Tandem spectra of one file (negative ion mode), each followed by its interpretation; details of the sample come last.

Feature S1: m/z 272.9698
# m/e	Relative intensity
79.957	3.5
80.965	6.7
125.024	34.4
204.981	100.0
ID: Reads as inorganic or metal-containing ion. A better scan would help confirm this. Collision energy 25.

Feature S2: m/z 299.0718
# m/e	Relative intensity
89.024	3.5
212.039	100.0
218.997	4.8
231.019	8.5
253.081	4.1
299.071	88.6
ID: Likely formula C12H16N2O5S ([M-H]-, ion C12H15N2O5S-). Likely class: Carboxylic acids and derivatives. A better scan would help confirm this. Collision energy 10.
Peak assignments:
- 299.071 C12H15N2O5S- (precursor)
- 212.039 C9H10NO3S- (loss of C3H5NO2)
Possible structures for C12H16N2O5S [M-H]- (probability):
- NC(CSc1cc(CC(N)C(=O)O)ccc1O)C(=O)O: 0.27
- NC(CSc1cc(O)cc(CC(N)C(=O)O)c1)C(=O)O (in silico): 0.04
- other: 0.69

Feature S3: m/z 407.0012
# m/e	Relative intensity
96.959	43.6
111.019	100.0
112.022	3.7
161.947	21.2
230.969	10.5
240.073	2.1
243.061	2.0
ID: Precursor loses C6H8O6 to 230.969. Low-mass fragments fit 111.019 C4H3N2O2-. Collision energy 30.

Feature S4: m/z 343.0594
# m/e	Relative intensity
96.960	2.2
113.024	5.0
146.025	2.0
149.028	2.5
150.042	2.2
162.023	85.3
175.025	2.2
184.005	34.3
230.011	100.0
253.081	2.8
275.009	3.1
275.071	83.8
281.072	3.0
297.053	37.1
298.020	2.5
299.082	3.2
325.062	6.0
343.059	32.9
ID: Ranked ion formulas (unconfirmed): C13H15N2O7S-, score 0.17. Precursor loses CH2O2 to 297.053. Low-mass fragments fit 113.024 C5H5O3-. Collision energy 10.

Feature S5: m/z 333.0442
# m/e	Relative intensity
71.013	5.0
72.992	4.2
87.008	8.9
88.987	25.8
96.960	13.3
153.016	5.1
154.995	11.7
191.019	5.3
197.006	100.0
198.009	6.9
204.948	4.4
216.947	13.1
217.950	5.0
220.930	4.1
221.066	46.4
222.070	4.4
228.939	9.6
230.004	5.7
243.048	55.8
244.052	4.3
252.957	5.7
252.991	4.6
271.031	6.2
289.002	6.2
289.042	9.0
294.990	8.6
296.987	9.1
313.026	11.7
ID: Ranked ion formulas (unconfirmed): C8H17N2O8S2-, score 0.16. Low-mass fragments fit 87.008 C3H3O3-, 71.013 C3H3O2-. Collision energy 25.

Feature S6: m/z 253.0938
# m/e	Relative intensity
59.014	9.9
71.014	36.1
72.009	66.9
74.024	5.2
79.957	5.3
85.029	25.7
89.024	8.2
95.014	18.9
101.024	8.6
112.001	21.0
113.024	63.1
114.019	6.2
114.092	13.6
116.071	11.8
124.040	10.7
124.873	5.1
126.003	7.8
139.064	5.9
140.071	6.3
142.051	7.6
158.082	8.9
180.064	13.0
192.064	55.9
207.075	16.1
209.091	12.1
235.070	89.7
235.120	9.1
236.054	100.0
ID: Low-mass fragments fit 142.051 C6H8NO3-, 116.071 C5H10NO2-, 114.019 C4H4NO3-, 95.014 C5H3O2-, 89.024 C3H5O3-, 85.029 C4H5O2-, 74.024 C2H4NO2-, 72.009 C2H2NO2-, 71.014 C3H3O2-, 59.014 C2H3O2-. Collision energy 30.

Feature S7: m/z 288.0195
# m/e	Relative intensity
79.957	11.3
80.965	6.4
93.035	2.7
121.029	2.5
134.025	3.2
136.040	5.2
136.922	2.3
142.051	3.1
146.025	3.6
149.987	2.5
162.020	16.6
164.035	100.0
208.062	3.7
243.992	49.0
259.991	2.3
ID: Best ion formula, uncertain: C10H10NO7S-. Collision energy 40.
Peak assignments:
- 243.992 C8H6NO6S- (loss of C2H4O)
- 164.035 C8H6NO3- (loss of C2H4O4S)
- 136.040 C7H6NO2- (loss of C3H4O5S)
- 80.965 HO3S-

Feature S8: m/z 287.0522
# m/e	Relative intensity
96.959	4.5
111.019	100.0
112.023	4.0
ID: Best ion formula, uncertain: C10H11N2O8-. Collision energy 50.
Peak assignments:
- 111.019 C4H3N2O2- (loss of C6H8O6)

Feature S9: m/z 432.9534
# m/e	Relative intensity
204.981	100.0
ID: Reads as inorganic or metal-containing ion. A better scan would help confirm this. Collision energy 15.

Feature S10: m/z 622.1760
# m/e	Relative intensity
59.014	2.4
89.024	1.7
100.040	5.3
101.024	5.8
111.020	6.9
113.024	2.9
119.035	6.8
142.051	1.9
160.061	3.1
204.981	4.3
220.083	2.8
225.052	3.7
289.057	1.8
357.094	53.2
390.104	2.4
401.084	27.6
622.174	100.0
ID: Low-mass fragments fit 113.024 C5H5O3-, 101.024 C4H5O3-, 100.040 C4H6NO2-. Collision energy 15.

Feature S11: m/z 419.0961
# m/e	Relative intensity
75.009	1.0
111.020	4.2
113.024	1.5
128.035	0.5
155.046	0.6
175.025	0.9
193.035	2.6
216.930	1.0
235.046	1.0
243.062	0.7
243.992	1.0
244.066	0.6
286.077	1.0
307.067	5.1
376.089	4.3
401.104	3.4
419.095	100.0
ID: Best ion formula, uncertain: C15H19N2O12-. Collision energy 20.
Peak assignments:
- 419.095 C15H19N2O12- (precursor)
- 376.089 C14H18NO11- (loss of HNCO)
- 307.067 C11H15O10- (loss of C4H4N2O2)
- 244.066 C6H14NO9- (loss of C9H5NO3)
- 243.062 C9H11N2O6- (loss of C6H8O6)
- 235.046 C8H11O8- (loss of C7H8N2O4)
- 193.035 C6H9O7-
- 175.025 C6H7O6-
- 155.046 C6H7N2O3-
- 128.035 C5H6NO3-
- 113.024 C5H5O3-
- 111.020 C4H3N2O2-
- 75.009 C2H3O3-
Possible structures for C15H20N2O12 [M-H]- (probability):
- O=CC(O)C(O)C(O)C(O)C(=O)OCC1OC(n2ccc(=O)[nH]c2=O)C(O)C1O: 0.30
- other: 0.70

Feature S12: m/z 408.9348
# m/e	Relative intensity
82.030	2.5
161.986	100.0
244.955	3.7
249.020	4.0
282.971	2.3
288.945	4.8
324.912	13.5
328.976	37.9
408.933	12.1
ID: Reads as inorganic or metal-containing ion. Collision energy 20.

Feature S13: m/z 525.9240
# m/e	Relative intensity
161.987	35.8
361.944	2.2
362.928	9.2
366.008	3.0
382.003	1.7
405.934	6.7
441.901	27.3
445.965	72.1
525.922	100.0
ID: Reads as inorganic or metal-containing ion. Collision energy 15.

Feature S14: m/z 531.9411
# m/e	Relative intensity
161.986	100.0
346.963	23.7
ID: Reads as inorganic or metal-containing ion. Collision energy 25.

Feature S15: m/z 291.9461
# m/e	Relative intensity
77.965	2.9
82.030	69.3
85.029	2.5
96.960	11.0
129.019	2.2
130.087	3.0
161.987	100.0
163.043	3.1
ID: Reads as inorganic or metal-containing ion. A better scan would help confirm this. Collision energy 30.

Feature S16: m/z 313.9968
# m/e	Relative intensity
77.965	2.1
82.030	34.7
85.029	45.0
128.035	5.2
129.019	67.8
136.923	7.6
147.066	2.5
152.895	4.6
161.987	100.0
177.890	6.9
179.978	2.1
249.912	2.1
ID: Ranked ion formulas (unconfirmed): C11H8NO8S-, score 0.57. The first would be C11H9NO8S as [M-H]-. Under C11H8NO8S-: fragments: 161.987 C4H4NO4S-, 129.019 C5H5O4-, 82.030 C4H4NO-. Collision energy 30.

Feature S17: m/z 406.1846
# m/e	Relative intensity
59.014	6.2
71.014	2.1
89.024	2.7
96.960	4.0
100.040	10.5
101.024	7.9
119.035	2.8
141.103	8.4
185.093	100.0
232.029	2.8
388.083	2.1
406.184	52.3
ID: Likely formula C16H29N3O9 ([M-H]-, ion C16H28N3O9-). Collision energy 25.
Peak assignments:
- 406.184 C16H28N3O9- (precursor)
- 185.093 C8H13N2O3-
- 141.103 C7H13N2O-
- 101.024 C4H5O3-
- 100.040 C4H6NO2-
- 59.014 C2H3O2-

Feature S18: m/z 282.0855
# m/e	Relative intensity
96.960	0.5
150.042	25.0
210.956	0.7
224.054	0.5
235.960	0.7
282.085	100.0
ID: Likely formula C10H13N5O5 ([M-H]-, ion C10H12N5O5-). Collision energy 15.
Peak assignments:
- 282.085 C10H12N5O5- (precursor)
- 150.042 C5H4N5O- (loss of C5H8O4)
Possible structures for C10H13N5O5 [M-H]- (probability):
- Guanosine, Nc1nc2c(ncn2C2OC(CO)C(O)C2O)c(=O)[nH]1: 0.26
- Crotonoside, Nc1nc(O)nc2c1ncn2C1OC(CO)C(O)C1O: 0.09
- OCC1OC(n2cnc3c(NO)ncnc32)C(O)C1O: 0.04
- Nc1nc2c(ncn2CC2OC(O)C(O)C2O)c(=O)[nH]1: 0.03
- other: 0.58

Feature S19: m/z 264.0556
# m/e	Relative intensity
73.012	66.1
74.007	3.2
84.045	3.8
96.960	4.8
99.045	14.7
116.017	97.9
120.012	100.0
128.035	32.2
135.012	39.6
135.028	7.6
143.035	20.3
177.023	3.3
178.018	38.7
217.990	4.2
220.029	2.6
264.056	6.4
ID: Ranked ion formulas (unconfirmed): C9H14NO6S-, score 0.82. The first would be C9H15NO6S as [M-H]-. Under C9H14NO6S-: fragment formulas: 178.018 C5H8NO4S-, 143.035 C6H7O4-, 135.028 C8H7S-, 135.012 C4H7O3S-, 128.035 C5H6NO3-, 120.012 C3H6NO2S-, 116.017 C4H6NOS-, 99.045 C5H7O2-, 96.960 HO4S-, 73.012 C3H5S-. Precursor loses C5H7NO3 to 135.012. Collision energy 20.

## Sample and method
Source given for the study: Homo sapiens
Project: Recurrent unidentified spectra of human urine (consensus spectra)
